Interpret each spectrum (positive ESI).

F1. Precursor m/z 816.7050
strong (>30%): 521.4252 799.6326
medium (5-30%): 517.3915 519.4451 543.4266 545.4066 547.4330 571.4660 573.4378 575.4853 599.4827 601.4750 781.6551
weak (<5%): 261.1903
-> Ion formula C51H94NO6+; adduct and structure open. Elutes at 26.2 min.

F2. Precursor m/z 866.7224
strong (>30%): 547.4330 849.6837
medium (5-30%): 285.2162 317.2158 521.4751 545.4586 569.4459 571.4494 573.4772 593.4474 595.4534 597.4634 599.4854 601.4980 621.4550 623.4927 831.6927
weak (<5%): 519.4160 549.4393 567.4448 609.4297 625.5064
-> Tentative composition C55H96NO6+. Elutes at 26.1 min.

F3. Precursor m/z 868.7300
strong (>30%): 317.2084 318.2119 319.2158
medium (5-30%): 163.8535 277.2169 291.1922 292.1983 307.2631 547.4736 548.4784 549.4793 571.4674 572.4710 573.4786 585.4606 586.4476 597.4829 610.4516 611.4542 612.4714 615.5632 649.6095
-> Tentative composition C55H96NO6+. The selected precursor is its M+2 isotope peak. Elutes at 26.1 min.

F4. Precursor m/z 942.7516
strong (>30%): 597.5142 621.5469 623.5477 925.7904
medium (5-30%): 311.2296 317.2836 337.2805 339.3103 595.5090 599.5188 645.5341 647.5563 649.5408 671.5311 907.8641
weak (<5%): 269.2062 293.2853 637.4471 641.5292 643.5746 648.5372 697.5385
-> Tentative composition C61H100NO6+. Elutes at 26.2 min.

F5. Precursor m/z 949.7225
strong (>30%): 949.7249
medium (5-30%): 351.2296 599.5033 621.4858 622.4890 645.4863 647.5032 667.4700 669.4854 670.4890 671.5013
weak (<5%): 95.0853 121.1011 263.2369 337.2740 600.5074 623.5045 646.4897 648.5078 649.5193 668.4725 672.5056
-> C61H98NaO6+; most likely C61H98O6 as [M+Na]+. No structure assigned. Likely class: Glycerolipids. Elutes at 26.4 min.
Fragment ions: 95.0853 C7H11+ | 121.1011 C9H13+ | 263.2369 C18H31O+ | 337.2740 C21H37O3+ | 351.2296 C22H32NaO2+ | 599.5033 C39H67O4+ | 623.5045 C41H67O4+ | 647.5032 C43H67O4+ | 649.5193 C43H69O4+ | 949.7249 precursor

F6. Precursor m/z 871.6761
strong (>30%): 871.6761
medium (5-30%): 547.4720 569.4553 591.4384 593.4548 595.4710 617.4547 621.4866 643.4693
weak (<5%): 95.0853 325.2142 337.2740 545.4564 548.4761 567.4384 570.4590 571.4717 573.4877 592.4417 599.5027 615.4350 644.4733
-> C55H92NaO6+; most likely C55H92O6 as [M+Na]+. No structure assigned. Likely class: Glycerolipids. Elutes at 26.1 min.
Fragment ions: 95.0853 C7H11+ | 325.2142 C20H30NaO2+ | 337.2740 C21H37O3+ | 545.4564 C35H61O4+ | 547.4720 C35H63O4+ | 571.4717 C37H63O4+ | 573.4877 C37H65O4+ | 599.5027 C39H67O4+ | 615.4350 C39H60NaO4+ | 643.4693 C41H64NaO4+ | 871.6761 precursor

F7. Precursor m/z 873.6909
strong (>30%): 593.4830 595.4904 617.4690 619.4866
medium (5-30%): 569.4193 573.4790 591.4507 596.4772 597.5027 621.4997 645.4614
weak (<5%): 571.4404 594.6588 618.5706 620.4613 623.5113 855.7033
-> Tentative composition C55H94NaO6+. This scan alone may not settle the call. Elutes at 26.4 min.

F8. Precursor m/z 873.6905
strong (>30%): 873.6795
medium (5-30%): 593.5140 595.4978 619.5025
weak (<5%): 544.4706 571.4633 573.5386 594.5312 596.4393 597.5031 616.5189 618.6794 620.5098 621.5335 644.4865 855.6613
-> Tentative composition C55H94NaO6+. Elutes at 26.3 min.
Fragment ions: 573.5386 C42H69+ | 593.5140 C37H69O5+ | 594.5312 C39H71NaO2+• | 619.5025 C40H68NaO3+

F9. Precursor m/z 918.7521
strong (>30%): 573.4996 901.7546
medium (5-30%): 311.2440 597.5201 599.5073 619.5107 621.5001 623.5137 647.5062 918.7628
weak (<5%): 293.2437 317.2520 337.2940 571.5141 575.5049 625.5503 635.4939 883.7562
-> Tentative composition C59H100NO6+. Elutes at 26.3 min.
Fragment ions: 573.4996 C41H65O+ | 599.5073 C42H65NO+• | 918.7628 precursor

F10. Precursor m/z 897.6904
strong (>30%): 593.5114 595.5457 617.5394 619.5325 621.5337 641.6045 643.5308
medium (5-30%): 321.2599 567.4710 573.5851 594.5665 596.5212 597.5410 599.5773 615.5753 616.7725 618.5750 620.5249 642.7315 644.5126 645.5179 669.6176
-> C57H94NaO6+; most likely C57H94O6 as [M+Na]+. No structure assigned. Likely class: Glycerolipids. This scan alone may not settle the call. Elutes at 26.1 min.
Fragment ions: 595.5457 C41H71O2+ | 599.5773 C41H75O2+ | 641.6045 C40H81O5+ | 643.5308 C41H71O5+ | 645.5179 C42H70NaO3+ | 669.6176 C45H81O3+

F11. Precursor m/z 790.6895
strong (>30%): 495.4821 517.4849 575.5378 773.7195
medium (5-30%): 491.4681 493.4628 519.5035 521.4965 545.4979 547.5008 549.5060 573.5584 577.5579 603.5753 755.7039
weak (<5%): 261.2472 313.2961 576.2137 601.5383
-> Tentative composition C49H92NO6+. Elutes at 26.2 min.
Fragment ions: 493.4628 C32H61O3+ | 517.4849 C34H63NO2+• | 573.5584 C39H73O2+ | 575.5378 C38H71O3+

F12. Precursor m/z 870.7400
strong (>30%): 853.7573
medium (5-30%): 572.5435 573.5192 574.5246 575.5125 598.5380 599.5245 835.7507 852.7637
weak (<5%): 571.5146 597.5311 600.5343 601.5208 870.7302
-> Tentative composition C55H98NO6+. The selected precursor is its M+2 isotope peak. Elutes at 26.3 min.

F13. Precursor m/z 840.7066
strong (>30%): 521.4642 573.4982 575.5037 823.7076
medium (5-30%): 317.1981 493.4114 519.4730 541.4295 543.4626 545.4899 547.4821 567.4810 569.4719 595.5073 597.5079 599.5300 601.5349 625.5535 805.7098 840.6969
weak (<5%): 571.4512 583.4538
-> Tentative composition C53H94NO6+. Elutes at 26.1 min.

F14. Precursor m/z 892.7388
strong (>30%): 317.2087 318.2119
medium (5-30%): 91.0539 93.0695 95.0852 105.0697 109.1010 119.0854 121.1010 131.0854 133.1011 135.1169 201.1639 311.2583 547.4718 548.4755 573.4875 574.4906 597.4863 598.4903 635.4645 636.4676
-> Ion formula C57H98NO6+; adduct and structure open. Elutes at 26.2 min.

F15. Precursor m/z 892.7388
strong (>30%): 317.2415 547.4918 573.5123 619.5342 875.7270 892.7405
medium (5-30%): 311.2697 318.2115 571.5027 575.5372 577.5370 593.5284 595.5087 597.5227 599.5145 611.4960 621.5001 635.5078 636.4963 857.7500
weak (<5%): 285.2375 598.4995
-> Tentative composition C57H98NO6+. This scan alone may not settle the call. Elutes at 26.2 min.

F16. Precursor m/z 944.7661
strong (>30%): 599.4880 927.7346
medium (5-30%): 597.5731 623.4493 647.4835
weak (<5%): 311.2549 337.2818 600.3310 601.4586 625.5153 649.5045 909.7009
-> Tentative composition C61H102NO6+. Elutes at 26.4 min.
Fragment ions: 599.4880 C38H65NO4+• | 601.4586 C41H61O3+

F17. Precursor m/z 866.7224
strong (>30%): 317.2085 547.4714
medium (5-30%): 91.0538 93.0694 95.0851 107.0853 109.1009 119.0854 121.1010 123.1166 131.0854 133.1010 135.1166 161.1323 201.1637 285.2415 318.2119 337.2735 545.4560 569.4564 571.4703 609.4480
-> Ion formula C55H96NO6+; adduct and structure open. Likely class: Glycerolipids. Elutes at 26.1 min.
Fragment ions: 91.0538 C7H7+ | 93.0694 C7H9+ | 95.0851 C7H11+ | 107.0853 C8H11+ | 109.1009 C8H13+ | 119.0854 C9H11+ | 121.1010 C9H13+ | 123.1166 C9H15+ | 131.0854 C10H11+ | 133.1010 C10H13+ | 135.1166 C10H15+ | 161.1323 C12H17+ | 201.1637 C15H21+ | 285.2415 C17H33O3+ | 337.2735 C21H37O3+ | 545.4560 C35H61O4+ | 547.4714 C35H63O4+ | 569.4564 C37H61O4+ | 571.4703 C37H63O4+ | 609.4480 C39H61O5+

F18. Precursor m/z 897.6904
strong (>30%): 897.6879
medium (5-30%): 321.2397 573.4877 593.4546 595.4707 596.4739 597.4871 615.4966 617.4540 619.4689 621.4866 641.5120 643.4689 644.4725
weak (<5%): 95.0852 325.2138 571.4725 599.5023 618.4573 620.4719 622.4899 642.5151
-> C57H94NaO6+; most likely C57H94O6 as [M+Na]+. No structure assigned. Likely class: Glycerolipids. Elutes at 26.1 min.
Fragment ions: 95.0852 C7H11+ | 321.2397 C18H34NaO3+ | 325.2138 C20H30NaO2+ | 571.4725 C37H63O4+ | 573.4877 C37H65O4+ | 597.4871 C39H65O4+ | 897.6879 precursor

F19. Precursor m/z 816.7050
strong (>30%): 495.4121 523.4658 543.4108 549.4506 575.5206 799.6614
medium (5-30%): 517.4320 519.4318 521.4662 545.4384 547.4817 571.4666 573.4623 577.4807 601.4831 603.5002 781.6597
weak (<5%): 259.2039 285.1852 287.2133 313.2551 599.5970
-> Tentative composition C51H94NO6+. Elutes at 26.4 min.

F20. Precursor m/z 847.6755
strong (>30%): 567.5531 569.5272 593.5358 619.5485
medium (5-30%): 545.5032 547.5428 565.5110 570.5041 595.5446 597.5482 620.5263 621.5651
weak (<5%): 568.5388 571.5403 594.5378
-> Ion formula C53H92NaO6+; adduct and structure open. This scan alone may not settle the call. Elutes at 26.2 min.

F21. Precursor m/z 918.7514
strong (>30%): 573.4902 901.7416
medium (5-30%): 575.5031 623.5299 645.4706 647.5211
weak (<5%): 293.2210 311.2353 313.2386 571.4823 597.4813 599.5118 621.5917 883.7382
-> Ion formula C59H100NO6+; adduct and structure open. Likely class: Glycerolipids. This scan alone may not settle the call. Elutes at 26.5 min.
Fragment ions: 311.2353 C22H31O+ | 573.4902 C40H63NO+• | 575.5031 C37H67O4+ | 647.5211 C40H71O6+

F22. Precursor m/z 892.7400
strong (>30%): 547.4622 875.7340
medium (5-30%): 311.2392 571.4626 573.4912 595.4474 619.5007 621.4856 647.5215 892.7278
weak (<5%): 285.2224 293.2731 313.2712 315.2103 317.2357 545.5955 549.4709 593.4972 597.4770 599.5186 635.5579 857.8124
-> Tentative composition C57H98NO6+. This scan alone may not settle the call. Elutes at 26.4 min.

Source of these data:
Organism or sample type: Homo sapiens
Instrument: LTQ Velos ETD
Clinical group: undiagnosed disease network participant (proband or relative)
Method: LC-MS/MS lipidomics positive mode
Material: blood plasma
Data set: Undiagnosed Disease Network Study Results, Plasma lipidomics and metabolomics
